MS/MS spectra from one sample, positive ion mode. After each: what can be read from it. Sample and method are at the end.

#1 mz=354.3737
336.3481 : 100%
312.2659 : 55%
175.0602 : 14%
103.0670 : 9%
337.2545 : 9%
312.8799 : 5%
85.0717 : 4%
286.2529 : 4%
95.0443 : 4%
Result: Best ion formula, uncertain: C23H48NO+. A better scan would help confirm this. Some main peaks are unassigned, so the spectrum may be mixed. tR 15.0 min.

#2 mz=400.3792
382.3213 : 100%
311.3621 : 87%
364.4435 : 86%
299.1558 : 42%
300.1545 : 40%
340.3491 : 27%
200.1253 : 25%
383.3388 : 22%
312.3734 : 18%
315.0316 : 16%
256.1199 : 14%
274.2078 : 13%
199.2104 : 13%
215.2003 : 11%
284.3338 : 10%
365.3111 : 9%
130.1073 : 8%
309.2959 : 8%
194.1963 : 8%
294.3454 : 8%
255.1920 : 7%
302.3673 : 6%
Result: Best ion formula, uncertain: C24H50NO3+. Some main peaks are unassigned, so the spectrum may be mixed. tR 10.0 min.

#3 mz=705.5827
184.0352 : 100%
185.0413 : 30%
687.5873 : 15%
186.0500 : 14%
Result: Best ion formula, uncertain: C47H77O4+. A better scan would help confirm this. Some main peaks are unassigned, so the spectrum may be mixed. tR 18.6 min.

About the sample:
Sample origin: Homo sapiens
Instrument: LTQ Orbitrap Velos
Preparation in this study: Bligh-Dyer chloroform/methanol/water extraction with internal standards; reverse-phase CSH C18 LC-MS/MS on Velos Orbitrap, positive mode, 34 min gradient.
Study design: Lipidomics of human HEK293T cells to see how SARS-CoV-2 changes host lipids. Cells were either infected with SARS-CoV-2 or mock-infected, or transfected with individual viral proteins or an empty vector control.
Treatment: viral protein orf8 plasmid
Material: cells
Time: 48 h
Strain: HEK293T
Data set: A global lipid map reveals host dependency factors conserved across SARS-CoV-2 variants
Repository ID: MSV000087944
